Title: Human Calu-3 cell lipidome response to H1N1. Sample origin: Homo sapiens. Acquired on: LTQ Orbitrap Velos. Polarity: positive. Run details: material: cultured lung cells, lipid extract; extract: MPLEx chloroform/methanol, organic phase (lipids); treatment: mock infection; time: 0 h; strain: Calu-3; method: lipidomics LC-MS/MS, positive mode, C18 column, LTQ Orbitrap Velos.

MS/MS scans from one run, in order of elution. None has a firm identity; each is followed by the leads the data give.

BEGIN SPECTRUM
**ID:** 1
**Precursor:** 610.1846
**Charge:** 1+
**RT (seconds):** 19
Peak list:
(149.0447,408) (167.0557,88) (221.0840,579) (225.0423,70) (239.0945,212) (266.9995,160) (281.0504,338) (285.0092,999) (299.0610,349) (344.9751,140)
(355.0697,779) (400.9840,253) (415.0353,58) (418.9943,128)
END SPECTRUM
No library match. No confident formula. Small ions: 149.0447 C5H9O5+.

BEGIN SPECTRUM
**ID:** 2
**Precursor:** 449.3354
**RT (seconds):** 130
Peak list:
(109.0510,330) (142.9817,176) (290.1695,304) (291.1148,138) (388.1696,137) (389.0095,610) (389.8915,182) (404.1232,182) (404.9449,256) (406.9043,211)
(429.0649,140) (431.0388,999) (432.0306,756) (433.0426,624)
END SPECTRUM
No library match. No confident formula. Small ions: 109.0510 C4H5N4+.

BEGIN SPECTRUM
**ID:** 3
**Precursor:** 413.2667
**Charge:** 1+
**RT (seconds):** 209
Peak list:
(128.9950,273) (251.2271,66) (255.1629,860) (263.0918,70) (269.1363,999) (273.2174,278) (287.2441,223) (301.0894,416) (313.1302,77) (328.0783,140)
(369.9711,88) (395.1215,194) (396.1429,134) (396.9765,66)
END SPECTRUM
Composition C24H38NaO4+; not identified further. This scan alone may not settle the call.

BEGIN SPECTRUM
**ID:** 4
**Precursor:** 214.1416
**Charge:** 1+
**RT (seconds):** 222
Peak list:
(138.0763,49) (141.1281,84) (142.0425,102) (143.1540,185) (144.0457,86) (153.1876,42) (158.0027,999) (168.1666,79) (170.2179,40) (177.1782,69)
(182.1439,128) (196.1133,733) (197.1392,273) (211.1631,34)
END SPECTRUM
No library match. No confident formula.

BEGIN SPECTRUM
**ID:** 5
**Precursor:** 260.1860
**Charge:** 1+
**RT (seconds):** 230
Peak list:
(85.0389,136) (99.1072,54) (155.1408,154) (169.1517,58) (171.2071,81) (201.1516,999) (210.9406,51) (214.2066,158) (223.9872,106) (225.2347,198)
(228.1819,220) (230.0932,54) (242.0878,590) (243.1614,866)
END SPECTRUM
Ion formula probably C13H26NO4+. Some main peaks are unassigned, so the spectrum may be mixed.

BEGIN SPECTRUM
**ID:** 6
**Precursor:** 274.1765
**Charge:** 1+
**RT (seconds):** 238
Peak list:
(102.0552,15) (113.0712,20) (116.0708,187) [C5H10NO2+] (128.0707,515) [C6H10NO2+] (128.9536,41) (130.0864,123) [C6H12NO2+] (147.1127,31) (173.1284,999) [C8H17N2O2+] (185.1284,103) [C9H17N2O2+] (196.1120,25)
(199.1441,35) (210.1232,15) (242.1498,61) [C11H20N3O3+] (274.1762,975) [C12H24N3O4+ precursor]
END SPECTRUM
Ion formula probably C12H24N3O4+. (p = 0.80)

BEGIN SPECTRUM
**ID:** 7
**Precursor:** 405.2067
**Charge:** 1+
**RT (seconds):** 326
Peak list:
(129.0699,209) [C10H9+] (137.0959,123) [C9H13O+] (141.0907,114) [C8H13O2+] (185.0596,185) [C12H9O2+] (205.1009,999) [C16H13+] (263.1428,153) [C19H19O+] (267.1379,336) [C18H19O2+] (271.0956,178) [C16H15O4+] (299.1793,167) [C23H23+] (327.1573,351)
(341.1900,266) [C25H25O+] (343.2048,131) [C25H27O+] (345.1844,312) [C24H25O2+] (369.1855,157) [C26H25O2+]
END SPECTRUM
Ion formula probably C26H29O4+. (p = 0.53).
Chance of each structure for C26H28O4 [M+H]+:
- 0.14 COC1Cc2ccccc2C(c2ccc(OCC(O)CO)cc2)C1c1ccccc1
- 0.86 other

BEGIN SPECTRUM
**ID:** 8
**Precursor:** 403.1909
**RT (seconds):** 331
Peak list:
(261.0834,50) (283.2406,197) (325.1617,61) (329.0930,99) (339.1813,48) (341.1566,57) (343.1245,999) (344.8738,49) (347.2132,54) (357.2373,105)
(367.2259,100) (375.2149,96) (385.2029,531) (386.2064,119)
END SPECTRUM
Ion formula probably C26H27O4+. This scan alone may not settle the call. Some main peaks are unassigned, so the spectrum may be mixed.

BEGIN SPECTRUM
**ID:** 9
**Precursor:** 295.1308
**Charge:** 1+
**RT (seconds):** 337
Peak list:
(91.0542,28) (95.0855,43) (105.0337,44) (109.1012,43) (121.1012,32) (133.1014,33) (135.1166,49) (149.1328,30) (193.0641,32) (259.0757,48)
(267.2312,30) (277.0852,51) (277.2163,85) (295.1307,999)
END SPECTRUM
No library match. No confident formula. Small ions: 149.1328 C11H17+, 135.1166 C10H15+, 133.1014 C10H13+, 121.1012 C9H13+, 109.1012 C8H13+, 95.0855 C7H11+, 91.0542 C7H7+. Commonly read as 91.0542 (benzyl or tropylium), though other structures fit.

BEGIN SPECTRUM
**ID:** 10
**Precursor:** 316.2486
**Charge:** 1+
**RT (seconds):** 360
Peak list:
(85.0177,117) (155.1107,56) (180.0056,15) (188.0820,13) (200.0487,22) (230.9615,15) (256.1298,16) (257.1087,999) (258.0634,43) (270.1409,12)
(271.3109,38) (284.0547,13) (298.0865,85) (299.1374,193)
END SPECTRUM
Composition C17H34NO4+; not identified further. This scan alone may not settle the call. Some main peaks are unassigned, so the spectrum may be mixed.

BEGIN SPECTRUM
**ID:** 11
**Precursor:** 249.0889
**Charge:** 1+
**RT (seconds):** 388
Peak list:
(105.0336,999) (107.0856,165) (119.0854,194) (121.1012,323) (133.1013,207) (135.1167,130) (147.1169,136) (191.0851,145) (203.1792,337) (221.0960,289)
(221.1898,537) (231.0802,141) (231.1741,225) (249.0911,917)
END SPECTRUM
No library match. No confident formula. Small ions: 135.1167 C10H15+, 121.1012 C9H13+, 119.0854 C9H11+, 107.0856 C8H11+.

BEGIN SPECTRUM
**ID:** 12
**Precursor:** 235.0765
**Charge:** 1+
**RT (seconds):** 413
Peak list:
(91.0544,5) (105.0336,62) [C7H5O+] (128.9536,25) (179.0852,8) (179.1065,6) (191.0853,7) (193.0199,17) (193.1008,6) (207.0803,466) [C15H11O+] (217.1012,8)
(217.1573,5) (235.0752,999) [C16H11O2+ precursor]
END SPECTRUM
Ion formula probably C16H11O2+. (p = 0.85)

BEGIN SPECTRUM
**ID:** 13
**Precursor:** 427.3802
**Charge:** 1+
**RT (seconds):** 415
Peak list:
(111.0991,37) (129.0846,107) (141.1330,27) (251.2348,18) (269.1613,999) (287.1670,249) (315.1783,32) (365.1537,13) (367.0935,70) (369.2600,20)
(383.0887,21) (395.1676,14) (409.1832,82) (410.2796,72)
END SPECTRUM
Composition C26H51O4+; not identified further. This scan alone may not settle the call. Some main peaks are unassigned, so the spectrum may be mixed.

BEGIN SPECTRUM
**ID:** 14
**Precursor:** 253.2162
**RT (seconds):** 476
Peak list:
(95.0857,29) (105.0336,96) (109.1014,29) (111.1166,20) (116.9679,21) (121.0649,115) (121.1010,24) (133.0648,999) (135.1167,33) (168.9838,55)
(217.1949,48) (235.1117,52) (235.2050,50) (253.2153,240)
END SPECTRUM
Composition C16H29O2+; not identified further.

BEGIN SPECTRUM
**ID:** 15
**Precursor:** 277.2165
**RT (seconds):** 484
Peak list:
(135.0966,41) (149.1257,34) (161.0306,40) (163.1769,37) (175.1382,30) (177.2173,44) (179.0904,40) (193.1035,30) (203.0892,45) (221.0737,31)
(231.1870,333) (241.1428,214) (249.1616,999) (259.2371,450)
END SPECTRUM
Composition C18H29O2+; not identified further. This scan alone may not settle the call. Some main peaks are unassigned, so the spectrum may be mixed.

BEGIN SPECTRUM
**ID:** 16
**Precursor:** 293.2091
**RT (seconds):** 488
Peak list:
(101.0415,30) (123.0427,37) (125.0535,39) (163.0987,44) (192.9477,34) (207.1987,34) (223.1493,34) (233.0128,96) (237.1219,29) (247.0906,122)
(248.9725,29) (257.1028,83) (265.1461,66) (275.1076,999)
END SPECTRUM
Ion formula probably C16H30NaO3+. Another ion of the same compound would help confirm this. Some main peaks are unassigned, so the spectrum may be mixed.

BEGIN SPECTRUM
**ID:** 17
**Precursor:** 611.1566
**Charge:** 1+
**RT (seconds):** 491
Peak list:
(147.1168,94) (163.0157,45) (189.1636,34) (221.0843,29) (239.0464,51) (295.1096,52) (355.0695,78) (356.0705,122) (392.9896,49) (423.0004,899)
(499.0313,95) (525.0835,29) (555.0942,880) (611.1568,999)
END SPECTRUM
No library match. No confident formula. Neutral losses: C4H8 to 555.0942. Small ions: 147.1168 C11H15+.

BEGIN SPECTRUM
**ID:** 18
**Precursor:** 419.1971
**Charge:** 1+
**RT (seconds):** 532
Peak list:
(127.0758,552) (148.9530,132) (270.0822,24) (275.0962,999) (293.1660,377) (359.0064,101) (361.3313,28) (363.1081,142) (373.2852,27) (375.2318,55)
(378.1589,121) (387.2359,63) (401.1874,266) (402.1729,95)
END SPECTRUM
Ion formula probably C25H27N2O4+.

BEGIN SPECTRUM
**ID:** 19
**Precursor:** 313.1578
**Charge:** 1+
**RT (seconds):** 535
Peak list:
(91.0544,195) [C7H7+] (105.0336,413) [C7H5O+] (111.0440,100) (115.0544,139) [C9H7+] (117.0698,83) [C9H9+] (129.0547,98) (149.0228,67) (183.1016,87) (193.1011,999) [C15H13+] (201.0462,112)
(207.1170,65) [C16H15+] (267.1162,151) [C21H15+] (271.2274,74) (285.1283,62) [C21H17O+]
END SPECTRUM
Likely formula C23H20O ([M+H]+, ion C23H21O+). (p = 0.85).
Chance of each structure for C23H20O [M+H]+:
- 0.17 1,3,5-triphenylpent-4-en-1-one, O=C(CC(C=Cc1ccccc1)c1ccccc1)c1ccccc1
- 0.83 other

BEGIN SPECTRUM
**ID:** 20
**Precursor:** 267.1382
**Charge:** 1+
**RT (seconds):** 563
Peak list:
(95.0857,10) (98.9843,46) (105.0335,50) [C7H5O+] (106.0367,20) (147.0804,11) (163.0763,14) (183.0801,99) [C13H11O+] (207.0802,41) [C15H11O+] (211.0751,921) [C14H11O2+] (224.9785,136)
(227.9253,54) (237.9212,19) (239.1430,20) (267.1378,999) [C18H19O2+ precursor]
END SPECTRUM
Likely formula C18H18O2 ([M+H]+, ion C18H19O2+). (p = 0.79)

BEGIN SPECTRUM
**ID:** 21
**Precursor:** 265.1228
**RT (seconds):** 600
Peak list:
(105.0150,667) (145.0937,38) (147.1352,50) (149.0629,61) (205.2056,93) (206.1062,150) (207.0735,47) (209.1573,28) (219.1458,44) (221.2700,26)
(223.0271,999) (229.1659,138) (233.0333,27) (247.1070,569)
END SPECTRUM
Composition C18H17O2+; not identified further. This scan alone may not settle the call. Some main peaks are unassigned, so the spectrum may be mixed.

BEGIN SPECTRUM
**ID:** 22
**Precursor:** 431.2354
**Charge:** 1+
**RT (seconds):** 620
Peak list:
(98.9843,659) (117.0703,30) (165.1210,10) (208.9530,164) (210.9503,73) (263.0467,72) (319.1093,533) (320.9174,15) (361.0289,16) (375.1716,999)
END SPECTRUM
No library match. Candidate ion formulas, none certain: C25H36O4P+, score 0.27. Neutral losses: C4H8 to 375.1716.

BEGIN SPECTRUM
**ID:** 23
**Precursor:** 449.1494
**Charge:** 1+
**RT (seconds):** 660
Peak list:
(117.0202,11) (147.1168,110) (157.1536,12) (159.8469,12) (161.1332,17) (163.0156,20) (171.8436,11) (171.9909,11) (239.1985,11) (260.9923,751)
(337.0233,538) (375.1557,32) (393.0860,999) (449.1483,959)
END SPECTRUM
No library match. Candidate ion formulas, none certain: C20H25N4O6S+, score 0.69. The first would be C20H24N4O6S as [M+H]+. Assuming C20H25N4O6S+: assigned ions: 393.0860 C16H17N4O6S+, 337.0233 C12H9N4O6S+, 260.9923 C6H5N4O6S+, 147.1168 C11H15+. Neutral losses: C4H8 to 393.0860.

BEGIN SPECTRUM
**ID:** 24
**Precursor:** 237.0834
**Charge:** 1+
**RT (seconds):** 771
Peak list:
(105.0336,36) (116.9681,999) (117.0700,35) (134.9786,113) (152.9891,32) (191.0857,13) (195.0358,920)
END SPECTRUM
Likely calcium adduct ion: CaC8H21O3S+. (p = 0.93)

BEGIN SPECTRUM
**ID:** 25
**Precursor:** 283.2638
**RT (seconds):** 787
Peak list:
(95.0859,247) [C7H11+] (97.1012,183) [C7H13+] (109.1013,209) [C8H13+] (121.1009,94) [C9H13+] (123.1165,123) [C9H15+] (133.0863,222) (135.1167,189) [C10H15+] (137.1324,114) [C10H17+] (149.1322,187) [C11H17+] (163.1473,121)
(177.1646,106) (247.2422,134) [C18H31+] (265.2160,297) (283.2636,999) [C18H35O2+ precursor]
END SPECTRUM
Composition C18H35O2+; not identified further. (p = 0.99)

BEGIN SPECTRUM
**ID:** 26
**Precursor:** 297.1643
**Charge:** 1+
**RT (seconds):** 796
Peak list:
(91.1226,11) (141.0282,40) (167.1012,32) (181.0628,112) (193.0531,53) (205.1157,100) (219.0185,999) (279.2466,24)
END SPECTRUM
Composition C23H21+; not identified further. This scan alone may not settle the call. Some main peaks are unassigned, so the spectrum may be mixed.

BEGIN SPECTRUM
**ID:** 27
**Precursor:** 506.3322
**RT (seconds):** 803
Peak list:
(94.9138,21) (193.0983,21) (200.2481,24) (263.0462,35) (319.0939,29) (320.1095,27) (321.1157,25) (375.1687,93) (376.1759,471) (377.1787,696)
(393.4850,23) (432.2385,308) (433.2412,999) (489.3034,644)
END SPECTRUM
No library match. No confident formula.

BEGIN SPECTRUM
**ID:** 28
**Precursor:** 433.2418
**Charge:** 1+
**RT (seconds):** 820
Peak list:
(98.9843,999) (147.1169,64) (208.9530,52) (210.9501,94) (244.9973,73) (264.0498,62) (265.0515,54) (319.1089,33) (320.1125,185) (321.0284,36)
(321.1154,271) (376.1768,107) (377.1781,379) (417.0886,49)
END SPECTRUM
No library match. No confident formula. Neutral losses: C4H8 to 377.1781. Small ions: 147.1169 C11H15+.

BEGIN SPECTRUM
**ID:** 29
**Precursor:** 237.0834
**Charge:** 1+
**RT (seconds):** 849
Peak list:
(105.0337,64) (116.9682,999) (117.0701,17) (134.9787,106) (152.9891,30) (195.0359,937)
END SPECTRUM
Likely calcium adduct ion: CaC8H21O3S+. (p = 0.93)
